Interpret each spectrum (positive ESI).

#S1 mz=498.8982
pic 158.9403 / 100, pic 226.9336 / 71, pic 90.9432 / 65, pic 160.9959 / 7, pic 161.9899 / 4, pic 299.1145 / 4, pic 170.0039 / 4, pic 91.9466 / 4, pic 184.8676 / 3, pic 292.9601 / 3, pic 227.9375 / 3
Reads as inorganic or metal-containing ion. (p = 0.80). RT 12.1 min.

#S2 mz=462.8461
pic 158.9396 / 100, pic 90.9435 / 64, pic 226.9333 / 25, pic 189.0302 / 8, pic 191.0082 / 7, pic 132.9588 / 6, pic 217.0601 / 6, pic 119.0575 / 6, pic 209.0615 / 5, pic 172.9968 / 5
Reads as inorganic or metal-containing ion. (p = 0.80). RT 10.7 min.

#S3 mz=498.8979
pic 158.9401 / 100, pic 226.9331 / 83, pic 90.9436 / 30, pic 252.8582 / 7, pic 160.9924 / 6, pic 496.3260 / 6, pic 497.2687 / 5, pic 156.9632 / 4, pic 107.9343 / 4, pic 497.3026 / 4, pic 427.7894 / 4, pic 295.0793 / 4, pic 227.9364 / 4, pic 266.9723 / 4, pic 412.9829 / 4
Reads as inorganic or metal-containing ion. (p = 0.80). RT 9.7 min.

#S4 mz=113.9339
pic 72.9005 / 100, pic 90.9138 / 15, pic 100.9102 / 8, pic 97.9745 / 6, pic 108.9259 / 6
Reads as inorganic or metal-containing ion. (p = 0.80). RT 12.5 min.

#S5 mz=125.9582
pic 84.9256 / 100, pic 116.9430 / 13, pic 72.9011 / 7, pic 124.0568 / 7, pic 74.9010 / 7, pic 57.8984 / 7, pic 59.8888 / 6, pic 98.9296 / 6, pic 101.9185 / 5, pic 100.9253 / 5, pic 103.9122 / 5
Reads as inorganic or metal-containing ion. (p = 0.80). RT 12.3 min.

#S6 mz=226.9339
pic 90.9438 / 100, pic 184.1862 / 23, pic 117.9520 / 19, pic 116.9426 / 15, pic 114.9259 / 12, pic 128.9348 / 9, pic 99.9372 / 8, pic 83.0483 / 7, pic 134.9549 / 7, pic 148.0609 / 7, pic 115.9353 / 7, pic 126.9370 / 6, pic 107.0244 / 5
Reads as inorganic or metal-containing ion. (p = 0.80). RT 10.4 min.

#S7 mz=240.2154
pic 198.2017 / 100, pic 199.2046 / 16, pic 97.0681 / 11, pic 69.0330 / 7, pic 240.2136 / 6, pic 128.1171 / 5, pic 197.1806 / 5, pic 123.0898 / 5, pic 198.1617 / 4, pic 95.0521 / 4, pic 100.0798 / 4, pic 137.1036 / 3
Losses from the precursor: C2H2O to 198.2017. No confident formula. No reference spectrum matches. RT 12.2 min.

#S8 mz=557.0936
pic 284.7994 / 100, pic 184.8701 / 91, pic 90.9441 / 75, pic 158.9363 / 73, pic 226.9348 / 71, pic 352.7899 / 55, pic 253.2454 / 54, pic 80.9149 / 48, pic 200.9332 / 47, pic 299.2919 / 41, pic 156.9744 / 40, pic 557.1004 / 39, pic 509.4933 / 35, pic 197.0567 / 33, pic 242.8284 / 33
Reads as inorganic or metal-containing ion. (p = 0.80). RT 9.5 min.

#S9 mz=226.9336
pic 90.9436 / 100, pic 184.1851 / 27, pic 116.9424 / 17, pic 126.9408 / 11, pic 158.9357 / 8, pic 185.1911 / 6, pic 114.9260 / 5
Reads as inorganic or metal-containing ion. (p = 0.80). RT 11.7 min.

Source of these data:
Species named by the depositors: Rivulariaceae
Acquired on: maXis
Preparation in this study: Cyanobacteria extracts and SPE fractions; UltiMate 3000 UPLC, Kinetex 1.7 um C18 column (50x2.1 mm), maXis Impact HD Q-TOF, ESI.
Method: C18 reversed phase LC-MS/MS, maXis Q-TOF, ESI
Dataset: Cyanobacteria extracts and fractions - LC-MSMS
